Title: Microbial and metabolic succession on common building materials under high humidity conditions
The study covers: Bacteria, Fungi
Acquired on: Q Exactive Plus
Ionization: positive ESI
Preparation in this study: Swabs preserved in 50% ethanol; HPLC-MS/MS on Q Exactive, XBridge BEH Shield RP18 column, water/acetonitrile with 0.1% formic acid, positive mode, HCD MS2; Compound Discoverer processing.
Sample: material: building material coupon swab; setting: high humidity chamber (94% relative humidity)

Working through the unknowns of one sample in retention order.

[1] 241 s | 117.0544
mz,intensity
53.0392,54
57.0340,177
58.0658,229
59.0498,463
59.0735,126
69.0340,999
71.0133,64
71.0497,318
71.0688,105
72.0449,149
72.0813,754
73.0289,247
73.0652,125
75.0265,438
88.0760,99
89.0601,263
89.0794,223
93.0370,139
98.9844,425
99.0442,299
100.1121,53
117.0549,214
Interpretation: C5H9O3+; most likely C5H8O3 as [M+H]+. No structure assigned. (p = 0.79).
Peaks: 53.0392: C4H5+ loss of CH2O2 + H2O | 57.0340: C3H5O+ loss of C2H4O2 | 59.0498: C3H7O+ loss of C2H2O2 | 69.0340: C4H5O+ loss of CH4O2 | 71.0133: C3H3O2+ loss of C2H6O | 71.0497: C4H7O+ loss of CH2O2 | 73.0289: C3H5O2+ loss of C2H4O | 73.0652: C4H9O+ loss of CO2 | 89.0601: C4H9O2+ loss of CO | 99.0442: C5H7O2+ loss of H2O | 117.0549: C5H9O3+ (precursor)

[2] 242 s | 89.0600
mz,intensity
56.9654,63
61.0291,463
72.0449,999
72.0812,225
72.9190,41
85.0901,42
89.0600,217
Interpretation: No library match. No formula scored well. Precursor loses C2H4 to 61.0291.

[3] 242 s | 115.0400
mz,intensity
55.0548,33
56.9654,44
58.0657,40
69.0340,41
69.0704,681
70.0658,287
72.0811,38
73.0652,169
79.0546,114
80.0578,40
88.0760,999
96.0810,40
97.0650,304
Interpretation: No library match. No formula scored well.

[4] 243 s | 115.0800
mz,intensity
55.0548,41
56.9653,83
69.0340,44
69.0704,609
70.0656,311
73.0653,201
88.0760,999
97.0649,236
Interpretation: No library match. No formula scored well.

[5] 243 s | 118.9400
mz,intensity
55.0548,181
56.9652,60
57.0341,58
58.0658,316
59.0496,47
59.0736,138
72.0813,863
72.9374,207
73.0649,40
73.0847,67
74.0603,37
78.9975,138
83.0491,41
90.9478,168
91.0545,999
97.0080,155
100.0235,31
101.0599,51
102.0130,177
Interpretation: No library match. No formula scored well.

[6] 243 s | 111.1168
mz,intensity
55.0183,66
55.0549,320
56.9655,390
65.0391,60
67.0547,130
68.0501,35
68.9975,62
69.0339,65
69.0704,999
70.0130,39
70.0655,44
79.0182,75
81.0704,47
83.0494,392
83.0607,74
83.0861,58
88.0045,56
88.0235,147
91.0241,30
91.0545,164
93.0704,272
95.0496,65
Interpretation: Ion formula probably C8H15+. (p = 0.82).
Peaks: 55.0549: C4H7+ loss of C4H8 | 67.0547: C5H7+ loss of C3H8 | 69.0704: C5H9+ loss of C3H6 | 81.0704: C6H9+ loss of C2H6 | 83.0861: C6H11+ loss of C2H4

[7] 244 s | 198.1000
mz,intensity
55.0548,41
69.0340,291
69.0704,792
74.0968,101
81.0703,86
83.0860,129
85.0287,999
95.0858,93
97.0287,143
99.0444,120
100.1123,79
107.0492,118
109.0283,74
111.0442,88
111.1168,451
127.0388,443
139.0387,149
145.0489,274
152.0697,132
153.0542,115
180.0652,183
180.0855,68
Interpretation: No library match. No formula scored well. Small ions: 153.0542 C8H9O3+, 139.0387 C7H7O3+, 127.0388 C6H7O3+, 95.0858 C7H11+, 81.0703 C6H9+, 74.0968 C4H12N+, 69.0704 C5H9+.

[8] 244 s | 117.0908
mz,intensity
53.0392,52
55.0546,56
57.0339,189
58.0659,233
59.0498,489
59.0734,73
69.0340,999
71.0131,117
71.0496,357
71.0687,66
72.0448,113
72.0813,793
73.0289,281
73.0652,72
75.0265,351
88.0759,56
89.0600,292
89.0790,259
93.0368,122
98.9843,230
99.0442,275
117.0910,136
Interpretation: C6H13O2+; most likely C6H12O2 as [M+H]+. No structure assigned. (p = 0.82).
Peaks: 53.0392: C4H5+ loss of C2H8O2 | 55.0546: C4H7+ loss of C2H6O2 | 57.0339: C3H5O+ loss of C3H8O | 59.0498: C3H7O+ loss of C3H6O | 69.0340: C4H5O+ loss of C2H8O | 71.0496: C4H7O+ loss of C2H6O | 73.0289: C3H5O2+ loss of C3H8 | 73.0652: C4H9O+ loss of C2H4O | 89.0600: C4H9O2+ loss of C2H4 | 117.0910: C6H13O2+ (precursor)

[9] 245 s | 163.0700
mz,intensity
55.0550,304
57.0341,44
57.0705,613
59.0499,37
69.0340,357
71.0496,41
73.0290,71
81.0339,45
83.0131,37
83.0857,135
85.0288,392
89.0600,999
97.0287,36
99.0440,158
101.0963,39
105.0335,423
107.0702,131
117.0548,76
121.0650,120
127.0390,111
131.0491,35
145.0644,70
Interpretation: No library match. No formula scored well. Small ions: 117.0548 C5H9O3+, 107.0702 C4H11O3+, 89.0600 C4H9O2+, 85.0288 C4H5O2+, 73.0290 C3H5O2+. Possible markers: 89.0600 (polyethylene glycol unit).

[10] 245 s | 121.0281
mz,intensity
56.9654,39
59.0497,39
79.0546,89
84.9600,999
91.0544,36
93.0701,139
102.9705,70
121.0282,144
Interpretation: Ion formula probably C7H5O2+. This scan alone may not settle the call. Some main peaks are unassigned, so the spectrum may be mixed.

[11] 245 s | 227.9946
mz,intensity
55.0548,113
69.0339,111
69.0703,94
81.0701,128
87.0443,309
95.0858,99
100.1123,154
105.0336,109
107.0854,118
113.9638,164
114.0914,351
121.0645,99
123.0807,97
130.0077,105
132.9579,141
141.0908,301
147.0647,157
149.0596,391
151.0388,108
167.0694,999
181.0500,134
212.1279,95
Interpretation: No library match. No formula scored well. Small ions: 69.0339 C4H5O+.

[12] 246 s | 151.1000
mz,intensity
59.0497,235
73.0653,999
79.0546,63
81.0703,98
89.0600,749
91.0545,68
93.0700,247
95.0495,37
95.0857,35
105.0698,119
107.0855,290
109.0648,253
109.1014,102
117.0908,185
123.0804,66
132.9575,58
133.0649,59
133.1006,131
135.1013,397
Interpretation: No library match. No formula scored well. Small ions: 123.0804 C8H11O+, 109.1014 C8H13+, 109.0648 C7H9O+, 107.0855 C8H11+, 105.0698 C8H9+, 93.0700 C7H9+, 91.0545 C7H7+, 81.0703 C6H9+, 79.0546 C6H7+.

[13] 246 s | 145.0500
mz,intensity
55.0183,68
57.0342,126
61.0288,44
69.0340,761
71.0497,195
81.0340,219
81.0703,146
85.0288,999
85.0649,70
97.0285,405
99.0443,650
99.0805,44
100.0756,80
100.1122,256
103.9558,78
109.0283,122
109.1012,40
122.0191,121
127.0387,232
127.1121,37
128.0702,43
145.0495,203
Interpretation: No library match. No formula scored well. Precursor loses CH2O2 to 99.0443, C2H4O2 to 85.0288, CH2O2 + H2O to 81.0340, C2H2O3 to 71.0497. Small ions: 127.0387 C6H7O3+, 99.0443 C5H7O2+, 97.0285 C5H5O2+, 85.0649 C5H9O+, 85.0288 C4H5O2+, 81.0340 C5H5O+, 71.0497 C4H7O+, 69.0340 C4H5O+, 55.0183 C3H3O+.

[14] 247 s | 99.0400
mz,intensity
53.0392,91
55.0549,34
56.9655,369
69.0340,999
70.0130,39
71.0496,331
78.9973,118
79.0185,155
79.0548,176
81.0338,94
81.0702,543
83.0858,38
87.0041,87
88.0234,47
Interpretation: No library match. No formula scored well.

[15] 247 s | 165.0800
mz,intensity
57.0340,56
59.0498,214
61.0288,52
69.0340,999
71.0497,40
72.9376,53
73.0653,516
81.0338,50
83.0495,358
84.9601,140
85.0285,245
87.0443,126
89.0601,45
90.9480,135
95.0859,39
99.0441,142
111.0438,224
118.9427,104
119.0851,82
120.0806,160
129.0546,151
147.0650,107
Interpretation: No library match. No formula scored well. Small ions: 120.0806 C8H10N+, 119.0851 C9H11+, 111.0438 C6H7O2+, 99.0441 C5H7O2+, 73.0653 C4H9O+, 57.0340 C3H5O+. Possible markers: 120.0806 (phenylalanine immonium).

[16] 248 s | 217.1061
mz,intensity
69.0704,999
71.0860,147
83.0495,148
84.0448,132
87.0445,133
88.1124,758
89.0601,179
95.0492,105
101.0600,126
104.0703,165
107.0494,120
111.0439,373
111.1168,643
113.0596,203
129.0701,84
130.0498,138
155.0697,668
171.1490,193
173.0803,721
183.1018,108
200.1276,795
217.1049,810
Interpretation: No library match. No formula scored well. Small ions: 129.0701 C10H9+, 113.0596 C6H9O2+, 111.1168 C8H15+, 111.0439 C6H7O2+, 101.0600 C5H9O2+, 95.0492 C6H7O+, 89.0601 C4H9O2+, 87.0445 C4H7O2+, 84.0448 C4H6NO+, 83.0495 C5H7O+, 71.0860 C5H11+, 69.0704 C5H9+. Possible markers: 89.0601 (polyethylene glycol unit).

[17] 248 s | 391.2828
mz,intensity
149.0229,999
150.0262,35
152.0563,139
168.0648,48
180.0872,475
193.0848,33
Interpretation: [M+H]+ of C24H38O4; a weak lead is Dioctyl Phthalate, CCCCCCCCOC(=O)c1ccccc1C(=O)OCCCCCCCC or something close to it. Class: Benzene and substituted derivatives. (p = 0.56).
Peaks: 149.0229: C8H5O3+
Structure candidates for C24H38O4 [M+H]+, most likely first: 6% Dioctyl Phthalate, CCCCCCCCOC(=O)c1ccccc1C(=O)OCCCCCCCC | 5% Diisooctyl phthalate, CC(C)CCCCCOC(=O)c1ccccc1C(=O)OCCCCCC(C)C | 5% Di-n-2-propylpentylphthalate, CCCC(CCC)COC(=O)c1ccccc1C(=O)OCC(CCC)CCC | 84% something else

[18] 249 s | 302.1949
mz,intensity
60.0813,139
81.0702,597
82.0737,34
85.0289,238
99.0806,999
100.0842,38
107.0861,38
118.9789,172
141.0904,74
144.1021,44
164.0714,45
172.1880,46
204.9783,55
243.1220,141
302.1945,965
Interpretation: C15H28NO5+; most likely C15H27NO5 as [M+H]+. No structure assigned. (p = 0.72).
Peaks: 60.0813: C3H10N+ | 81.0702: C6H9+ | 85.0289: C4H5O2+ | 99.0806: C6H11O+ | 141.0904: C8H13O2+ loss of C7H15NO3 | 144.1021: C7H14NO2+ loss of C8H14O3 | 164.0714: C9H10NO2+ loss of C6H18O3 | 243.1220: C12H19O5+ loss of C3H9N | 302.1945: C15H28NO5+ (precursor)

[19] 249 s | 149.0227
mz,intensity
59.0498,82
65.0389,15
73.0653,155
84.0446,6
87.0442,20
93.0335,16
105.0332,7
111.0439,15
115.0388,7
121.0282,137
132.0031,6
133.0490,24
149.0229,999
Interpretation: The ion is C8H5O3+.

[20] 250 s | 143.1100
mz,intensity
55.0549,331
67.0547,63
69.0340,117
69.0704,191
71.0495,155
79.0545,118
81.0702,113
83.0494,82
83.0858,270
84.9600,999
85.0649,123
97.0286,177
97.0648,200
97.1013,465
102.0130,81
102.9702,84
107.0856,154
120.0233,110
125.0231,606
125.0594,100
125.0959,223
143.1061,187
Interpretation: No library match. No formula scored well.

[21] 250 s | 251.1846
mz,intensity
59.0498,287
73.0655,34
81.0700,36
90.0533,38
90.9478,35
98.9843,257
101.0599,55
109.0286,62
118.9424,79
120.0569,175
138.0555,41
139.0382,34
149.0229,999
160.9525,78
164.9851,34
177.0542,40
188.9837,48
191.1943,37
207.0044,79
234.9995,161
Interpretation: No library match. No formula scored well. Small ions: 59.0498 C3H7O+.

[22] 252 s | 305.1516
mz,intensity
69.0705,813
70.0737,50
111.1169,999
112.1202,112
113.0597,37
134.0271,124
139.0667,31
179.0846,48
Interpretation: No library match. Formula candidates: C13H25N2O4S+ (73% of fragment height); C21H21O2+ (58% of fragment height). The first would be C13H24N2O4S as [M+H]+. Assuming C13H25N2O4S+: assigned ions: 179.0846 C6H15N2O2S+, 134.0271 C4H8NO2S+, 111.1169 C8H15+, 69.0705 C5H9+.
